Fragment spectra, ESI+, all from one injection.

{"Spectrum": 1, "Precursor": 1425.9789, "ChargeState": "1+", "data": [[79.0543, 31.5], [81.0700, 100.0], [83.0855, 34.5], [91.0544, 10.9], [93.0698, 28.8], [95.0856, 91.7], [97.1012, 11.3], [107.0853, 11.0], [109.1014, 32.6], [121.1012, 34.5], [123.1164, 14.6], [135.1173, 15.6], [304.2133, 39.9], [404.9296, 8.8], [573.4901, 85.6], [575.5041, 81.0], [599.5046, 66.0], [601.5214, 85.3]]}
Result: Probably CL 70:6, C79H142O17P2, as [M+H]+. Confidence 0.87. RT 553 s. Energy setting: 30.
Annotated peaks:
  79.0543 C6H7+
  81.0700 C6H9+
  83.0855 C6H11+
  91.0544 C7H7+
  93.0698 C7H9+
  95.0856 C7H11+
  97.1012 C7H13+
  107.0853 C8H11+
  109.1014 C8H13+
  121.1012 C9H13+
  123.1164 C9H15+
  135.1173 C10H15+

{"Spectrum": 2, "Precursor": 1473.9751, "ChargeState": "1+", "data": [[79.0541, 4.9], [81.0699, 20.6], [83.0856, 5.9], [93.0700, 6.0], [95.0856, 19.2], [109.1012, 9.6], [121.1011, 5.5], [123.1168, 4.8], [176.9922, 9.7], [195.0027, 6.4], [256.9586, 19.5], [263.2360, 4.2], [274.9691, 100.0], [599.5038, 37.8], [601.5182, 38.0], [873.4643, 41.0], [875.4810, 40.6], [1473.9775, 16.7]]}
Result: Probably CL 72:7, C81H144O17P2, as [M+Na]+. Confidence 0.74. RT 554 s. Energy setting: 30.
Annotated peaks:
  79.0541 C6H7+
  81.0699 C6H9+
  83.0856 C6H11+
  93.0700 C7H9+
  95.0856 C7H11+
  109.1012 C8H13+
  121.1011 C9H13+
  123.1168 C9H15+
  176.9922 C3H7NaO5P+
  195.0027 C3H9NaO6P+
  256.9586 C3H8NaO8P2+
  263.2360 C18H31O+
  274.9691 C3H10NaO9P2+
  1473.9775 C81H144NaO17P2+ precursor

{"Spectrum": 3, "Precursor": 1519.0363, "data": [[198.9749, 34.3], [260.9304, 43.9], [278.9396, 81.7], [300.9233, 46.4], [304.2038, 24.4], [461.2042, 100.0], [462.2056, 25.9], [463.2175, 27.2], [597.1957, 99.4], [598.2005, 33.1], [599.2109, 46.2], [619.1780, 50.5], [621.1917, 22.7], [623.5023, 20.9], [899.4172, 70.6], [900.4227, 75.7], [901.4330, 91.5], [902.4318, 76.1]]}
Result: Ion formula probably C85H150NO17P2+. This scan alone may not settle the call. The spectrum may be mixed. RT 553 s. Energy setting: 30.

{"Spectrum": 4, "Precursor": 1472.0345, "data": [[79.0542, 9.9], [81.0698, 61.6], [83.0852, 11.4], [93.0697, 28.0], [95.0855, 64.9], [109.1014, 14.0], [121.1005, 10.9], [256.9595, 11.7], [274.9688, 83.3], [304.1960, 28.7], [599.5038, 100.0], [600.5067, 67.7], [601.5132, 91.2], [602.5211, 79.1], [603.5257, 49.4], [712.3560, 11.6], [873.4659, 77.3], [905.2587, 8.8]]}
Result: Small ions: 121.1005 C9H13+, 109.1014 C8H13+, 95.0855 C7H11+, 93.0697 C7H9+, 83.0852 C6H11+, 81.0698 C6H9+, 79.0542 C6H7+. RT 554 s. Energy setting: 30.

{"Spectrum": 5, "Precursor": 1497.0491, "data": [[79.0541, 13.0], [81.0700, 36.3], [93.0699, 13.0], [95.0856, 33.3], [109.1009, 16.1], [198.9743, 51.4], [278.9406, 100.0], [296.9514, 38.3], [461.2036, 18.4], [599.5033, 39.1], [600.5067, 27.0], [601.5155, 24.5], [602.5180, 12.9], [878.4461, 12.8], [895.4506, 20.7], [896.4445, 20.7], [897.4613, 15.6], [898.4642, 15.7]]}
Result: Ion formula probably C83H150NO17P2+. What was isolated is the M+2 isotope of that ion. Confidence 0.71. The spectrum may be mixed. RT 554 s. Energy setting: 30.

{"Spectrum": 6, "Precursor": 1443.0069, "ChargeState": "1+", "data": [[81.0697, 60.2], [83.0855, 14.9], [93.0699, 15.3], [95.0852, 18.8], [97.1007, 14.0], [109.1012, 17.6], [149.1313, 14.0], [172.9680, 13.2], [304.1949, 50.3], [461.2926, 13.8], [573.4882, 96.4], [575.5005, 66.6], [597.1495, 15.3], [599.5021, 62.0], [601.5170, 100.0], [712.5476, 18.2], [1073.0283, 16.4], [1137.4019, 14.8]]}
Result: Composition C79H146NO17P2+; not identified further. Much of the strong signal is not assigned to this ion. RT 553 s. Energy setting: 30.

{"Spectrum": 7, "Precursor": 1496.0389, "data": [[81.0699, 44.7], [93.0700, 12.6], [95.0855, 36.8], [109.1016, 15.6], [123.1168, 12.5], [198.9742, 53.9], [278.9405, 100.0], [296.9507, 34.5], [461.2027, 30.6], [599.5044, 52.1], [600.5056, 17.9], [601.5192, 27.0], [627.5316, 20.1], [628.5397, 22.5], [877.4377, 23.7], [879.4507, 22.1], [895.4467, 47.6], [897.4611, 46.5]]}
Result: Ion formula probably C83H150NO17P2+. What was isolated is the M+1 isotope of that ion. Confidence 0.74. The spectrum may be mixed. RT 554 s. Energy setting: 30.

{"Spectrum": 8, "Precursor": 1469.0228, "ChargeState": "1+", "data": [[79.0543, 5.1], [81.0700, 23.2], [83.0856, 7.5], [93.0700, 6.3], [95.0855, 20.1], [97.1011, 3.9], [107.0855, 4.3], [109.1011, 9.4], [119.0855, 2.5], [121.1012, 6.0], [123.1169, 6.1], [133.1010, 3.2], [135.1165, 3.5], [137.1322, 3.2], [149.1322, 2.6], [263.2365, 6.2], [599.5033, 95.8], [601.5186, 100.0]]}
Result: Composition C81H148NO17P2+; not identified further. Much of the strong signal is not assigned to this ion. RT 554 s. Energy setting: 30.

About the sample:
Species: Homo sapiens
MS platform: Thermo Q Exactive HF hybrid Orbitrap
Sample: time: 12 days; genotype: wild type; mass range: highmz; method: reversed phase C18, positive mode; material: iPSC-derived cardiomyocytes; treatment: fatty acid supplementation
Data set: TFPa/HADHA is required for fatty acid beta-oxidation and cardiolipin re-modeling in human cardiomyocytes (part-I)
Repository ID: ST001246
